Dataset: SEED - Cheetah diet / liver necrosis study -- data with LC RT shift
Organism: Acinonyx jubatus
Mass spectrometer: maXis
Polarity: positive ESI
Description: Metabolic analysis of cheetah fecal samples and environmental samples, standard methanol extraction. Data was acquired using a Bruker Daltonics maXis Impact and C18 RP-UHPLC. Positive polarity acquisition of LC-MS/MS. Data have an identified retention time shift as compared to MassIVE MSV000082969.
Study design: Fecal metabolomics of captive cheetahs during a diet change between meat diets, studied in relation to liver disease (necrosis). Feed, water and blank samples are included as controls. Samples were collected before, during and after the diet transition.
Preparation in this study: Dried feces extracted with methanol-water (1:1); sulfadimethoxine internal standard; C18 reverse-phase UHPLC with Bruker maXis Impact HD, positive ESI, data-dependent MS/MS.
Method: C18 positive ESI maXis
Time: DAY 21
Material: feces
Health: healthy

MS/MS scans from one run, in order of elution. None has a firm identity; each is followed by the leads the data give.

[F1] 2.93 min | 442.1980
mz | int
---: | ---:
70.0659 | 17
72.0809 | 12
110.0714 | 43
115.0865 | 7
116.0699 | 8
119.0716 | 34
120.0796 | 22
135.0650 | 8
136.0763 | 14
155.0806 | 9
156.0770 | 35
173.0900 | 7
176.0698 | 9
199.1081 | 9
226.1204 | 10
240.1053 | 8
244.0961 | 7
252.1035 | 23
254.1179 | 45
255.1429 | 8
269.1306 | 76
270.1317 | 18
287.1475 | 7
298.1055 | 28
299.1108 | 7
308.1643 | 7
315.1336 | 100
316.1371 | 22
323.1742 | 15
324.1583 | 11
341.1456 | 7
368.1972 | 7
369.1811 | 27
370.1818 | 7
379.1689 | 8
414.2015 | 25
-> Likely formula C23H27N3O6 ([M+H]+, ion C23H28N3O6+). Class: Carboxylic acids and derivatives. This scan alone may not settle the call. Estimated probability 0.82.
Peaks:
- 70.0659 = C4H8N+
- 72.0809 = C4H10N+
- 110.0714 = C5H8N3+
- 115.0865 = C5H11N2O+
- 116.0699 = C5H10NO2+
- 135.0650 = C5H11O4+
- 136.0763 = C8H10NO+
- 156.0770 = C6H10N3O2+
- 199.1081 = C9H15N2O3+
- 226.1204 = C12H18O4+•
- 254.1179 = C16H16NO2+
- 308.1643 = C20H22NO2+
- 315.1336 = C17H19N2O4+
- 368.1972 = C21H26N3O3+
- 369.1811 = C21H25N2O4+
- 414.2015 = C22H28N3O5+
Structure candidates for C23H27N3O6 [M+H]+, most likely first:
- CC(C)C1NC(=O)C(N)Cc2ccc(O)c(c2)Oc2ccc(cc2)CC(C(=O)O)NC1=O (in silico), p=0.14
- other, p=0.86

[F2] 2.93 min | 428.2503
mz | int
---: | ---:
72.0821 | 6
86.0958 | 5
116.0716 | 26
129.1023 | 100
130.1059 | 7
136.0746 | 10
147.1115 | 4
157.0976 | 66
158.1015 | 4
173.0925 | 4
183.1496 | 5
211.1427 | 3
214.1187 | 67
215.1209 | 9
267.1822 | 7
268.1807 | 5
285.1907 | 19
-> Tentatively CC(C)C(NC(=O)CN)C(=O)NCC(=O)NC(C(=O)N1CCCC1C(=O)O)C(C)C or a related isomer (C19H33N5O6, [M+H]+). Class: Polypeptides. Estimated probability 0.60.
Peaks:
- 86.0958 = C5H12N+
- 116.0716 = C5H10NO2+
- 129.1023 = C6H13N2O+
- 136.0746 = C6H8N4+•
- 157.0976 = C7H13N2O2+
- 183.1496 = C10H19N2O+
- 214.1187 = C9H16N3O3+
- 267.1822 = C13H23N4O2+
- 268.1807 = C17H22N3+
Structure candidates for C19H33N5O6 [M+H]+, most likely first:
- CC(C)C(NC(=O)CN)C(=O)NCC(=O)NC(C(=O)N1CCCC1C(=O)O)C(C)C, p=0.60
- other, p=0.40

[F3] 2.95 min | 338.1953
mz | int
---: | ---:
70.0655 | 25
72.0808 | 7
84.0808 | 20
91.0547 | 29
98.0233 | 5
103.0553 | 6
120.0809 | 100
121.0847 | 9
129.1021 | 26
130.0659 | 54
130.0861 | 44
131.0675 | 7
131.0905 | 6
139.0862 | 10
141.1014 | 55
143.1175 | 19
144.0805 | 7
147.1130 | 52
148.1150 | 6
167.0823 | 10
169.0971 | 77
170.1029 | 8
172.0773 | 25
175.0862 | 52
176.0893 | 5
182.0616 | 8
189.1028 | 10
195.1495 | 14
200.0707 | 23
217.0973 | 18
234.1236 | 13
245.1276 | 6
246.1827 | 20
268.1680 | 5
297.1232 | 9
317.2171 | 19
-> Best ion formula, uncertain: C16H29NNaO5+. Another ion of the same compound would help confirm this.
